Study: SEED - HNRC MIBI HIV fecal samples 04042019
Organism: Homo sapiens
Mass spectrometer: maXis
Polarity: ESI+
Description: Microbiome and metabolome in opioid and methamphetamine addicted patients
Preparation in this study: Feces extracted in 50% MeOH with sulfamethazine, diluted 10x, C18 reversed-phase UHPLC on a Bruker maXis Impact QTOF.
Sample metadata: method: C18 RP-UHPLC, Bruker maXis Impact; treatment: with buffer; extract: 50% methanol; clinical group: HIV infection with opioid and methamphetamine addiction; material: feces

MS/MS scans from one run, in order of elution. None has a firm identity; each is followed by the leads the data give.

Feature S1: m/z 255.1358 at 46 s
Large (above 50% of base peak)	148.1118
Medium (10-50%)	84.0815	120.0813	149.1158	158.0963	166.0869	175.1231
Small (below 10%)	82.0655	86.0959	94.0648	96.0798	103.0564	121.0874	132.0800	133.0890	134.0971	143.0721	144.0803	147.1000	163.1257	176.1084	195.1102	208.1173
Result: Likely formula C12H18N2O4 ([M+H]+, ion C12H19N2O4+).
Ranked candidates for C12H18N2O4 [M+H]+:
pyrraline, NC(CCCCn1c(C=O)ccc1CO)C(=O)O: 0.30
not listed: 0.70

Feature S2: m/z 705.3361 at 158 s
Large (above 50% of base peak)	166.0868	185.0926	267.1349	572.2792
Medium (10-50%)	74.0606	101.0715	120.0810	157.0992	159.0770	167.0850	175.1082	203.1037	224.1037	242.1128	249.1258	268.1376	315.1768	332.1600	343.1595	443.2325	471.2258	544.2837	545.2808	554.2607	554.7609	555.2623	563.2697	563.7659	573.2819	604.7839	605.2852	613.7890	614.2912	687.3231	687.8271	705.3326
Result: Neutral losses: H2O to 687.3231. Fragments with one fitting formula: 120.0810 C8H10N+, 101.0715 C4H9N2O+, 74.0606 C3H8NO+. Commonly read as 120.0810 (phenylalanine immonium), though other structures fit. Formula: undetermined. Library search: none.

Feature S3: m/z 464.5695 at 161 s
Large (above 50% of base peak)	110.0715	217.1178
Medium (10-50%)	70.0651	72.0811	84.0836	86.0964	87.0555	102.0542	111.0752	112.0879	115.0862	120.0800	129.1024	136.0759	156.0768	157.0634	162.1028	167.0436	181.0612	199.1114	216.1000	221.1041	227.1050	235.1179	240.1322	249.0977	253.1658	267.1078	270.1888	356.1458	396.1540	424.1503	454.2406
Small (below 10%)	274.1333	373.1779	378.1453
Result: Fragments with one fitting formula: 115.0862 C5H11N2O+, 102.0542 C4H8NO2+, 87.0555 C3H7N2O+, 86.0964 C5H12N+, 72.0811 C4H10N+, 70.0651 C4H8N+. Commonly read as 86.0964 (leucine or isoleucine immonium), 70.0651 (proline immonium), though other structures fit. Formula: undetermined. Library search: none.

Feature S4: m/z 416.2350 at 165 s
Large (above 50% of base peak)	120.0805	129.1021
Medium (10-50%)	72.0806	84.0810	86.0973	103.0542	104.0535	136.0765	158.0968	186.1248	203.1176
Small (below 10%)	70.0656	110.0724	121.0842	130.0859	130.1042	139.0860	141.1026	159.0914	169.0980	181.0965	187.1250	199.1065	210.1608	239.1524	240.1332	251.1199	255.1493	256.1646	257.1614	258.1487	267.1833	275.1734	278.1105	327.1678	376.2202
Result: Fragments with one fitting formula: 158.0968 C11H12N+, 103.0542 C8H7+, 86.0973 C5H12N+, 84.0810 C5H10N+, 72.0806 C4H10N+, 70.0656 C4H8N+. Commonly read as 86.0973 (leucine or isoleucine immonium), 84.0810 (lysine or pipecolate immonium), though other structures fit. Formula: undetermined. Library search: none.

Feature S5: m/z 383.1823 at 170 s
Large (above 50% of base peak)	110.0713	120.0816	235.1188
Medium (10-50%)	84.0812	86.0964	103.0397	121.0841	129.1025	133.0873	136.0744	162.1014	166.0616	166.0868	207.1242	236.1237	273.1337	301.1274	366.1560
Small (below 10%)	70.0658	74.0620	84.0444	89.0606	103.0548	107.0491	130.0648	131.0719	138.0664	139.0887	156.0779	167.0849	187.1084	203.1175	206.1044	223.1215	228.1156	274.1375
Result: Neutral losses: NH3 to 366.1560. Fragments with one fitting formula: 120.0816 C8H10N+, 103.0548 C8H7+, 103.0397 C4H7O3+, 89.0606 C4H9O2+, 86.0964 C5H12N+, 84.0812 C5H10N+, 84.0444 C4H6NO+, 70.0658 C4H8N+. Commonly read as 120.0816 (phenylalanine immonium), 86.0964 (leucine or isoleucine immonium), though other structures fit. Formula: undetermined. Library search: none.

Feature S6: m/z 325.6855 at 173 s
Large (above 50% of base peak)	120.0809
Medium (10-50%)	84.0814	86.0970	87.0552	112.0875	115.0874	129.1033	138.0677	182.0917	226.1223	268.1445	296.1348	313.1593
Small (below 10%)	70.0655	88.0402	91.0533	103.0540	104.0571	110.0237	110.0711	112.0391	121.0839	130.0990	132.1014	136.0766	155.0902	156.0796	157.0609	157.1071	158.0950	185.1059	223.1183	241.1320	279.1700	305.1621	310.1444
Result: Fragments with one fitting formula: 120.0809 C8H10N+, 115.0874 C5H11N2O+, 87.0552 C3H7N2O+, 86.0970 C5H12N+, 84.0814 C5H10N+, 70.0655 C4H8N+. Commonly read as 120.0809 (phenylalanine immonium), 86.0970 (leucine or isoleucine immonium), though other structures fit. Formula: undetermined. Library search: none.

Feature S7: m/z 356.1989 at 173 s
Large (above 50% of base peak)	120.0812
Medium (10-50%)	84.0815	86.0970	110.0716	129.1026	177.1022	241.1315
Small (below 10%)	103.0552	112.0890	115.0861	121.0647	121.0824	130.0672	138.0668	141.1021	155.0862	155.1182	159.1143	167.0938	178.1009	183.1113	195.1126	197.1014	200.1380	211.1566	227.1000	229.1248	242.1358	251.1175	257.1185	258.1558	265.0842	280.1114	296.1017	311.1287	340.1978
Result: Fragments with one fitting formula: 120.0812 C8H10N+, 115.0861 C5H11N2O+, 86.0970 C5H12N+, 84.0815 C5H10N+. Commonly read as 120.0812 (phenylalanine immonium), though other structures fit. Formula: undetermined. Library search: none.

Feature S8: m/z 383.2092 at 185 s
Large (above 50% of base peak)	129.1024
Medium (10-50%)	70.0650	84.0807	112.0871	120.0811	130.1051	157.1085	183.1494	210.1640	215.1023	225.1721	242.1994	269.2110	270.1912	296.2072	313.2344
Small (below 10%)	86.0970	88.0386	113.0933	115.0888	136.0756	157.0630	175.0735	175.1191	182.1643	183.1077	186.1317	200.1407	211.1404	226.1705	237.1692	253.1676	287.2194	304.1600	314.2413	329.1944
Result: Fragments with one fitting formula: 120.0811 C8H10N+, 88.0386 C3H6NO2+, 86.0970 C5H12N+, 84.0807 C5H10N+, 70.0650 C4H8N+. Commonly read as 120.0811 (phenylalanine immonium), 84.0807 (lysine or pipecolate immonium), 70.0650 (proline immonium), though other structures fit. Formula: undetermined. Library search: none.

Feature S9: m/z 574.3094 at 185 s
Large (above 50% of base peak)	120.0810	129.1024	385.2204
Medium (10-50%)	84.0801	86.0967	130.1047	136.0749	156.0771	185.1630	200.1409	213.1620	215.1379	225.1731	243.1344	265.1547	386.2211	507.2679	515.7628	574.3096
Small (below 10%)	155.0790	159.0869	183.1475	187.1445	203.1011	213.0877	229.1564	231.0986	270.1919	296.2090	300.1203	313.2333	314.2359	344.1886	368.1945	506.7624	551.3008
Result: Fragments with one fitting formula: 120.0810 C8H10N+, 86.0967 C5H12N+, 84.0801 C5H10N+. Commonly read as 120.0810 (phenylalanine immonium), 84.0801 (lysine or pipecolate immonium), though other structures fit. Formula: undetermined. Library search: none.

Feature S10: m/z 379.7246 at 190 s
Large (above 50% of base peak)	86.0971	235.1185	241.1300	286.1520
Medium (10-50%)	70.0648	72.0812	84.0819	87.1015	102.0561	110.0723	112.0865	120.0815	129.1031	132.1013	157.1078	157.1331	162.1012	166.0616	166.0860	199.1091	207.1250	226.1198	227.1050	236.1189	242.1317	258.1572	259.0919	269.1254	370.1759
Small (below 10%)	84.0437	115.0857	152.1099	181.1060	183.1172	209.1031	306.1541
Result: Fragments with one fitting formula: 120.0815 C8H10N+, 115.0857 C5H11N2O+, 102.0561 C4H8NO2+, 86.0971 C5H12N+, 84.0819 C5H10N+, 72.0812 C4H10N+, 70.0648 C4H8N+. Commonly read as 120.0815 (phenylalanine immonium), 86.0971 (leucine or isoleucine immonium), 84.0819 (lysine or pipecolate immonium), though other structures fit. Formula: undetermined. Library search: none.

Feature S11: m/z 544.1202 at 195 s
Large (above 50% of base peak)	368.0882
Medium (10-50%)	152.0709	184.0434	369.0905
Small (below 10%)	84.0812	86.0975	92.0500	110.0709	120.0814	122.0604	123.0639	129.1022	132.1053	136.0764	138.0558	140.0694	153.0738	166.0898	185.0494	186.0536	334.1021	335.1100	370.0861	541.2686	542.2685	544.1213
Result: Neutral losses: C6H8O6 to 368.0882. Fragments with one fitting formula: 92.0500 C6H6N+. Formula: undetermined. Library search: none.

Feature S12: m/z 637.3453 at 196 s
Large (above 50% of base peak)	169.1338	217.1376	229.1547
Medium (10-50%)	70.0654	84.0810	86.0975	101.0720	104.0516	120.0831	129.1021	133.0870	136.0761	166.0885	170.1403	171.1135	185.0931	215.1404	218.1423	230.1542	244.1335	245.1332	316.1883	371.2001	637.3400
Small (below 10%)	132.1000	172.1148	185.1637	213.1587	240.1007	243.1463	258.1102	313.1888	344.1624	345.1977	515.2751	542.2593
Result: Fragments with one fitting formula: 101.0720 C4H9N2O+, 86.0975 C5H12N+, 84.0810 C5H10N+, 70.0654 C4H8N+. Commonly read as 86.0975 (leucine or isoleucine immonium), though other structures fit. Formula: undetermined. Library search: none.

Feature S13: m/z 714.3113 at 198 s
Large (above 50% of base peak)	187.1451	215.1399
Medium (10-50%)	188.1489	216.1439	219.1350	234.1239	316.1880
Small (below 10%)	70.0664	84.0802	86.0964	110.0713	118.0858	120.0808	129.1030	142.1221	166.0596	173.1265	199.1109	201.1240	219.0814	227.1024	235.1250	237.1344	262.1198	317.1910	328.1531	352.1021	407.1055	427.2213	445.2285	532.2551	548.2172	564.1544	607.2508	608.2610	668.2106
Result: Fragments with one fitting formula: 120.0808 C8H10N+, 86.0964 C5H12N+. Formula: undetermined. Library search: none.

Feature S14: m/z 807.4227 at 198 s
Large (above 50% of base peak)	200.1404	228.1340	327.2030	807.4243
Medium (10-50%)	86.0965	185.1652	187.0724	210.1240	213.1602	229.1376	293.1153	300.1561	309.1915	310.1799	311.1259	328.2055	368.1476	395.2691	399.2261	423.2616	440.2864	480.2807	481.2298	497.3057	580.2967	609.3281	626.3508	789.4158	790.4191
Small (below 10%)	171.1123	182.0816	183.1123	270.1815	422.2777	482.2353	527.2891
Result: Neutral losses: H2O to 789.4158. Fragments with one fitting formula: 86.0965 C5H12N+. Formula: undetermined. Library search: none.

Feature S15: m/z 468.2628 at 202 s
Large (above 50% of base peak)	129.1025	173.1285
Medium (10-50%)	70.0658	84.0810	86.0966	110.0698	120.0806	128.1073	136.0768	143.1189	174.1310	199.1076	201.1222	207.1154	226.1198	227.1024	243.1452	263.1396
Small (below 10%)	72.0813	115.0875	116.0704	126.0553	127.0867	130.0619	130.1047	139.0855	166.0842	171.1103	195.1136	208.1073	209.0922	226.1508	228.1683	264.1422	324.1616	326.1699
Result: Fragments with one fitting formula: 136.0768 C8H10NO+, 116.0704 C5H10NO2+, 115.0875 C5H11N2O+, 86.0966 C5H12N+, 84.0810 C5H10N+, 72.0813 C4H10N+, 70.0658 C4H8N+. Commonly read as 136.0768 (tyrosine immonium), 86.0966 (leucine or isoleucine immonium), 84.0810 (lysine or pipecolate immonium), though other structures fit. Formula: undetermined. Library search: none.
